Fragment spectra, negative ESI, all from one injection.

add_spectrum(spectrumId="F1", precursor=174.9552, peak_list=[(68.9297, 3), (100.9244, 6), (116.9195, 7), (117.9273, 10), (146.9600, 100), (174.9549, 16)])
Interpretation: Likely inorganic or metal-containing ion. RT 9.3 min. Collision energy 21.5.

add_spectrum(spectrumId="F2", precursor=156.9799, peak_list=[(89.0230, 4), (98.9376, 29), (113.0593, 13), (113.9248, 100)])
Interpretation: Likely inorganic or metal-containing ion. RT 9.3 min. Collision energy 21.5.

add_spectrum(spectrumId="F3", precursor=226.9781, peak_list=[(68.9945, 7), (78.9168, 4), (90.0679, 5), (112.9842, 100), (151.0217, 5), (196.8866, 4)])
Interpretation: Likely inorganic or metal-containing ion. RT 9.3 min. Collision energy 21.5.

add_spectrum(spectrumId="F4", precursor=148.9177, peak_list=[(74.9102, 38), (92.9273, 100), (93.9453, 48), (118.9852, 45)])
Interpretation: Likely inorganic or metal-containing ion. RT 9.3 min. Collision energy 21.5.

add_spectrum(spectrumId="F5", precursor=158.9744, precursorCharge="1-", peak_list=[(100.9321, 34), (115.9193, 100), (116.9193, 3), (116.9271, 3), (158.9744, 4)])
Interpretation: Likely inorganic or metal-containing ion. RT 9.3 min. Collision energy 21.5.

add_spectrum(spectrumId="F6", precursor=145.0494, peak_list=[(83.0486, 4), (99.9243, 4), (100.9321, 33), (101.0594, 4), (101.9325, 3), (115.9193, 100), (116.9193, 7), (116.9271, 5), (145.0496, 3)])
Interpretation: Likely inorganic or metal-containing ion. The spectrum may be mixed. RT 9.3 min. Collision energy 21.5.

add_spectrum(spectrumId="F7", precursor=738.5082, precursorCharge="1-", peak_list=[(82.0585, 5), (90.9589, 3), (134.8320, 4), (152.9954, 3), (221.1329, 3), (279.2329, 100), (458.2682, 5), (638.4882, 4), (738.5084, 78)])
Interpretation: C41H73NO8P-; most likely C41H74NO8P as [M-H]-. No structure assigned. Likely class: Glycerophospholipids. RT 9.4 min. Collision energy 21.5.
Assigned peaks: m/z 738.5084 precursor; m/z 458.2682 C23H41NO6P-; m/z 279.2329 C18H31O2-
Structure candidates for C41H74NO8P [M-H]-, most likely first: LNAPE 18:2/N-18:2, CCCCCC=CCC=CCCCCCCCC(=O)NCCOP(=O)(O)OCC(O)COC(=O)CCCCCCCC=CCC=CCCCCC (0.30); none of these (0.70)

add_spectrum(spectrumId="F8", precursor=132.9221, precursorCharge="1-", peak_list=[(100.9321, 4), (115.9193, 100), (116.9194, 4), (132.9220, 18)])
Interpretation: Likely inorganic or metal-containing ion. A better scan would help confirm this. RT 9.4 min. Collision energy 21.5.

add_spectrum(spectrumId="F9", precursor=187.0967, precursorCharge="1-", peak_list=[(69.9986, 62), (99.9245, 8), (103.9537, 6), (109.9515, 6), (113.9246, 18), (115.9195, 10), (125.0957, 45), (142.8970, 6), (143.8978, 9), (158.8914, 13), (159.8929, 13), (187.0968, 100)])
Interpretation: Likely inorganic or metal-containing ion. A better scan would help confirm this. RT 9.4 min. Collision energy 21.5.

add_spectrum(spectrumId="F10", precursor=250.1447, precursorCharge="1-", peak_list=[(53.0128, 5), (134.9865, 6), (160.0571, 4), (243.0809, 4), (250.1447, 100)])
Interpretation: Likely inorganic or metal-containing ion. A better scan would help confirm this. RT 9.4 min. Collision energy 21.5.

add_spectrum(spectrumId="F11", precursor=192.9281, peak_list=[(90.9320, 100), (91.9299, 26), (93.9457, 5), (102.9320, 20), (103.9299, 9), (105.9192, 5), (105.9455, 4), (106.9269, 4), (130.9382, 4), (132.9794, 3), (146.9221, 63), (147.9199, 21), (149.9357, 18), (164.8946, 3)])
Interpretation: Likely inorganic or metal-containing ion. RT 9.4 min. Collision energy 21.5.

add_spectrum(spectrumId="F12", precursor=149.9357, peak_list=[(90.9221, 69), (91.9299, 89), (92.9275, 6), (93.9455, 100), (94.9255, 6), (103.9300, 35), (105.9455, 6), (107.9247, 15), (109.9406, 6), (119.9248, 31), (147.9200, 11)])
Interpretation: Likely inorganic or metal-containing ion. RT 9.4 min. Collision energy 21.5.

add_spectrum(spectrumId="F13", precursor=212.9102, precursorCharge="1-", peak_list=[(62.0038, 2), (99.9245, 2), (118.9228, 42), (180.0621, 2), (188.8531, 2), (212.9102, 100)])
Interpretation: Likely inorganic or metal-containing ion. RT 9.4 min. Collision energy 21.5.

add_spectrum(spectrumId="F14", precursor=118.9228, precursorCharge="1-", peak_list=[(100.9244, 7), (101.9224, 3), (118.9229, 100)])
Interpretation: Likely inorganic or metal-containing ion. A better scan would help confirm this. The spectrum may be mixed. RT 9.4 min. Collision energy 21.5.

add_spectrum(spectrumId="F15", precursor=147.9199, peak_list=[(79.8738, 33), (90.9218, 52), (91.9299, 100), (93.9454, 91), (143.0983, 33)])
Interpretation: Likely inorganic or metal-containing ion. RT 9.4 min. Collision energy 21.5.

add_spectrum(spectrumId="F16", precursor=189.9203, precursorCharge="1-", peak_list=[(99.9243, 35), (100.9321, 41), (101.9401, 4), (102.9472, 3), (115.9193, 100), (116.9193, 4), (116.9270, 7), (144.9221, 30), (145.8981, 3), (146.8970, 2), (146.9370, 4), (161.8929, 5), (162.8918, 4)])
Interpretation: Likely inorganic or metal-containing ion. RT 9.4 min. Collision energy 21.5.

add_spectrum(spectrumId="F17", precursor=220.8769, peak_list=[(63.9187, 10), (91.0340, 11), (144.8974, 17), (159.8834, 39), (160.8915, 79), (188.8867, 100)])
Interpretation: Likely inorganic or metal-containing ion. RT 9.4 min. Collision energy 21.5.

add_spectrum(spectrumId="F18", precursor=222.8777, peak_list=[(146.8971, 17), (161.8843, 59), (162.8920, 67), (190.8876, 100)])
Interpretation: Likely inorganic or metal-containing ion. RT 9.4 min. Collision energy 21.5.

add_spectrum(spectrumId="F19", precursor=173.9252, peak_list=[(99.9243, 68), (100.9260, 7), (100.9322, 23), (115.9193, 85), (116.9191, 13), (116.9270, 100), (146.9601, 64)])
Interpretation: Likely inorganic or metal-containing ion. RT 9.4 min. Collision energy 21.5.

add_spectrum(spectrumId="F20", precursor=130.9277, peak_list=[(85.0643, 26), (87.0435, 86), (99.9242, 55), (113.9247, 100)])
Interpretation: Likely inorganic or metal-containing ion. The spectrum may be mixed. RT 9.4 min. Collision energy 21.5.

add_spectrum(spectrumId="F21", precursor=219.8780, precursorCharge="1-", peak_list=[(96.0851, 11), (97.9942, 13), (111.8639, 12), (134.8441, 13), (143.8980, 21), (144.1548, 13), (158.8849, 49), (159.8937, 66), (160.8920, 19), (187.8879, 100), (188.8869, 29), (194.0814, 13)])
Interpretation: Likely inorganic or metal-containing ion. RT 9.4 min. Collision energy 21.5.

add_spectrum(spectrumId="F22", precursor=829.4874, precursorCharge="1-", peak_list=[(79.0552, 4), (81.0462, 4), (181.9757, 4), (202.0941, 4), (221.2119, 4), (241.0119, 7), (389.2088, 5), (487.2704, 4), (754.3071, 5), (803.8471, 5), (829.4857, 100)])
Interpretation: Likely the lipid PI 34:4 (C43H75O13P, [M-H]-). RT 9.5 min. Collision energy 21.5.

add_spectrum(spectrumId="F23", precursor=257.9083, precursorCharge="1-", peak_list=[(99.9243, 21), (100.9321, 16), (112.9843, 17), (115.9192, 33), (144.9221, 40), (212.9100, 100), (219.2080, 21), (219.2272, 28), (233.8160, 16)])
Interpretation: Likely inorganic or metal-containing ion. RT 9.5 min. Collision energy 21.5.

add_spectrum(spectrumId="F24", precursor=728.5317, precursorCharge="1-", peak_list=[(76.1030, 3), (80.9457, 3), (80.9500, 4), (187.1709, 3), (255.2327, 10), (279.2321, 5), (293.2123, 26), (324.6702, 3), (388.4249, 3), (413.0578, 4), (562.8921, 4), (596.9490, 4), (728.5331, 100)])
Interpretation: C40H74NO10-; most likely C40H75NO10 as [M-H]-. No structure assigned. A better scan would help confirm this. RT 9.5 min. Collision energy 21.5.
Assigned peaks: m/z 728.5331 precursor; m/z 293.2123 C18H29O3-; m/z 279.2321 C18H31O2-; m/z 255.2327 C16H31O2-; m/z 187.1709 C11H23O2-
Structure candidates for C40H75NO10 [M-H]-, most likely first: CCCCCCC=CCCCCCCCCCC(O)C(COC1OC(C(=O)O)C(O)C(O)C1O)NC(=O)C(O)CCCCCCCCCCCC (0.29); CCCCCC=CCCCCCCCCCC(O)C(COC1OC(C(=O)O)C(O)C(O)C1O)NC(=O)C(O)CCCCCCCCCCCCC (0.06); none of these (0.65)

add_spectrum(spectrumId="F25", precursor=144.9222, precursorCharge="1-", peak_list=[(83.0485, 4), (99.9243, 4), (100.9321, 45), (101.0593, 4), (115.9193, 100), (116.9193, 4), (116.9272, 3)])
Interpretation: Likely inorganic or metal-containing ion. RT 9.5 min. Collision energy 21.5.

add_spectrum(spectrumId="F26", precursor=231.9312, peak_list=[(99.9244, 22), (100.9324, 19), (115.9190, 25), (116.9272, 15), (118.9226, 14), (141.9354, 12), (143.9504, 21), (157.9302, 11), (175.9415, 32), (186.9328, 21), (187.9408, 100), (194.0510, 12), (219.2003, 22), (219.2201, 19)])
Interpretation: Likely inorganic or metal-containing ion. RT 9.5 min. Collision energy 21.5.

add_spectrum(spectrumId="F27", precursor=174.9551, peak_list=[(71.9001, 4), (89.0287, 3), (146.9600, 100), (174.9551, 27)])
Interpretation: Likely inorganic or metal-containing ion. A better scan would help confirm this. RT 9.5 min. Collision energy 21.5.

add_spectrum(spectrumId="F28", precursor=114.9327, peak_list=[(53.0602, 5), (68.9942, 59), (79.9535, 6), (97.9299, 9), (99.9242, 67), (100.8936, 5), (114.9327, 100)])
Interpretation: Likely inorganic or metal-containing ion. A better scan would help confirm this. RT 9.5 min. Collision energy 21.5.

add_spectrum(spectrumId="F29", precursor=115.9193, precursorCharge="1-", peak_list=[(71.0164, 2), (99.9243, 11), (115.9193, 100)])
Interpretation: Likely inorganic or metal-containing ion. A better scan would help confirm this. RT 9.5 min. Collision energy 21.5.

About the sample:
Sample origin: Solanum lycopersicum
Instrument: Thermo Q Exactive Plus Orbitrap
Preparation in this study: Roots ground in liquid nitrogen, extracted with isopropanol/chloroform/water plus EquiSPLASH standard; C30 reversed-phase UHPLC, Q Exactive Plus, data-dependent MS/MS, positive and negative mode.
Treatment: hypoxia (48 h waterlogging)
Strain: Moneymaker
Method: C30 reversed phase, negative mode
Extract: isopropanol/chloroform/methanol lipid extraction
Material: roots
Data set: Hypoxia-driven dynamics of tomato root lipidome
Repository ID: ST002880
